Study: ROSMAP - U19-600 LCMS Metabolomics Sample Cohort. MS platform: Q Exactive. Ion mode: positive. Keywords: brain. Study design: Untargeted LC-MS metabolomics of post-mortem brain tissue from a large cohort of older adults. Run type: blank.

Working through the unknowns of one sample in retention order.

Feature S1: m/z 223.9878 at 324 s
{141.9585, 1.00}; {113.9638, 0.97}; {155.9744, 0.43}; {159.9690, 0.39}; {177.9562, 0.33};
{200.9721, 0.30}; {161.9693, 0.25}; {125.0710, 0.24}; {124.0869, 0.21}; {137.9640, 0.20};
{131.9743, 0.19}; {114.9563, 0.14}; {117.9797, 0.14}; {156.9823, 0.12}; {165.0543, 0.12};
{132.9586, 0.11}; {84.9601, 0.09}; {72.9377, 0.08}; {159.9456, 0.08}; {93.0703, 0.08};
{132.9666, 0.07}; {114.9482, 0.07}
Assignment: Reads as inorganic or metal-containing ion.

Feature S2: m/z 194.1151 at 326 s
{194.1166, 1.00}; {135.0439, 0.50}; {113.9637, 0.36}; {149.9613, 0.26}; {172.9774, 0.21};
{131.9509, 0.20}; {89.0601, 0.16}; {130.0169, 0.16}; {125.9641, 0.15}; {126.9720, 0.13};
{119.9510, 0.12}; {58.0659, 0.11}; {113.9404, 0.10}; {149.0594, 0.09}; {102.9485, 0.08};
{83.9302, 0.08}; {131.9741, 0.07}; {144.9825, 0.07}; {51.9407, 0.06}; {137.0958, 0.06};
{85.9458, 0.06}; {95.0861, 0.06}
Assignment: Reads as inorganic or metal-containing ion. A better scan would help confirm this.

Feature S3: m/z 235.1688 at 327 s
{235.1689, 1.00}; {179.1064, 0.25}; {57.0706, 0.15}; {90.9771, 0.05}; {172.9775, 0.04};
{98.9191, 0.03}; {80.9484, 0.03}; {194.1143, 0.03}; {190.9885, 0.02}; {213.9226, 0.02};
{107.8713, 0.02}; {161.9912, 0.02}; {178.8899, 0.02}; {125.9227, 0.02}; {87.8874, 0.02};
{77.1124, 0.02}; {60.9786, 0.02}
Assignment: Likely 3,5-Ditert-butyl-4-hydroxybenzaldehyde, CC(C)(C)c1cc(C=O)cc(C(C)(C)C)c1O (C15H22O2, [M+H]+).
Candidates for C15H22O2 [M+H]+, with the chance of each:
0.83 3,5-Ditert-butyl-4-hydroxybenzaldehyde, CC(C)(C)c1cc(C=O)cc(C(C)(C)C)c1O
0.08 3,5-Di-tert-butylsalicylaldehyde, CC(C)(C)c1cc(C=O)c(O)c(C(C)(C)C)c1
0.09 something else
Assigned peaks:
57.0706: C4H9+ (*C(C)(C)C)
179.1064: C11H15O2+ (*c1cc(C=O)cc(C(C)(C)C)c1O)
235.1689: precursor

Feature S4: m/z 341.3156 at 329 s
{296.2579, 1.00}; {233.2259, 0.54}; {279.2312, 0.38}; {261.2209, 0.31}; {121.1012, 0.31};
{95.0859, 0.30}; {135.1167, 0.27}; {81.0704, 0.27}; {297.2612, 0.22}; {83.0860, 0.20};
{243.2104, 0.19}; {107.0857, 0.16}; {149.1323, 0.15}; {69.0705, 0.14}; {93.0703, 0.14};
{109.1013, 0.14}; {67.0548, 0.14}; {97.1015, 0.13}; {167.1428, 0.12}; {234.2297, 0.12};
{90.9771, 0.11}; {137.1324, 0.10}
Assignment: Best ion formula, uncertain: C20H41N2O2+. A better scan would help confirm this.
Candidates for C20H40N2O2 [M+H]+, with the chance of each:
0.20 CC(C)CCC(CC(=O)NCCCN(C)C)C1CCOC(C)(C)C1
0.80 something else
Assigned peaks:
67.0548: C5H7+
69.0705: C5H9+
81.0704: C6H9+
83.0860: C6H11+
93.0703: C7H9+
95.0859: C7H11+
97.1015: C7H13+
107.0857: C8H11+
109.1013: C8H13+
121.1012: C9H13+
135.1167: C10H15+
137.1324: C10H17+
149.1323: C11H17+
167.1428: C11H19O+
233.2259: C17H29+
296.2579: C18H34NO2+ (C2H7N lost)

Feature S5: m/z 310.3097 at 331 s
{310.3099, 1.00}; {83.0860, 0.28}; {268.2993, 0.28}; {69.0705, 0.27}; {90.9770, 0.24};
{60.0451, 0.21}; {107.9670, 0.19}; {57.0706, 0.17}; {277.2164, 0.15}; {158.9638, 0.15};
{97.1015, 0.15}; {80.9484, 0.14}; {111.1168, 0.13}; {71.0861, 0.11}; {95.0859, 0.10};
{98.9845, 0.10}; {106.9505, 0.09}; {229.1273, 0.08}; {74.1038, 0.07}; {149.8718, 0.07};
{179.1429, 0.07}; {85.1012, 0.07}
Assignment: Ion C20H40NO+, likely [M+H]+ of C20H39NO; structure open.
Candidates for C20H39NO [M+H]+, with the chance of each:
0.17 N-[(Z)-octadec-9-enyl]acetamide, CCCCCCCCC=CCCCCCCCCNC(C)=O
0.83 something else
Assigned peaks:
57.0706: C4H9+
60.0451: C2H6NO+
69.0705: C5H9+
71.0861: C5H11+
83.0860: C6H11+
85.1012: C6H13+
95.0859: C7H11+
97.1015: C7H13+
111.1168: C8H15+
268.2993: C18H38N+ (C2H2O lost)
310.3099: precursor

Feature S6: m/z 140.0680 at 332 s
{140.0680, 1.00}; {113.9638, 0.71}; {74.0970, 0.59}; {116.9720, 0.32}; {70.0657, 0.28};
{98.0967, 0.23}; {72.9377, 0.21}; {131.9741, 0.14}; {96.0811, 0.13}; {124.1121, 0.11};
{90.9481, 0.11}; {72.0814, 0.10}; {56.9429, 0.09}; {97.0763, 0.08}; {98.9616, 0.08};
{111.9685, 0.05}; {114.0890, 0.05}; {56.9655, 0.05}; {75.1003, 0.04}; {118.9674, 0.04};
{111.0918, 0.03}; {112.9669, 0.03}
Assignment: Unassigned.

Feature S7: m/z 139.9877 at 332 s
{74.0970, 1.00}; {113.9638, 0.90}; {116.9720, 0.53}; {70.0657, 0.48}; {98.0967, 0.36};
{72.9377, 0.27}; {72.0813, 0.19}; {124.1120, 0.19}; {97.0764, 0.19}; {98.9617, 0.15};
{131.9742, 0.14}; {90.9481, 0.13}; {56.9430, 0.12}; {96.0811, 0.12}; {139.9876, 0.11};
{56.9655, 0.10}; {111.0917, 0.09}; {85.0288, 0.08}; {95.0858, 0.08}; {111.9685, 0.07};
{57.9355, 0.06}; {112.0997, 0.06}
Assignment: Reads as inorganic or metal-containing ion. A better scan would help confirm this.

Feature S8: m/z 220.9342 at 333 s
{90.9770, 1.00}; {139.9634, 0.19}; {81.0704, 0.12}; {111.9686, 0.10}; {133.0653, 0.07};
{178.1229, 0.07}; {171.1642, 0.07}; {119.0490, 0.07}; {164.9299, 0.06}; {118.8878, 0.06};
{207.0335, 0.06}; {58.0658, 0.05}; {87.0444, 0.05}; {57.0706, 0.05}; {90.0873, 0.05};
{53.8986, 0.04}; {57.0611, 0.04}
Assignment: Reads as inorganic or metal-containing ion.
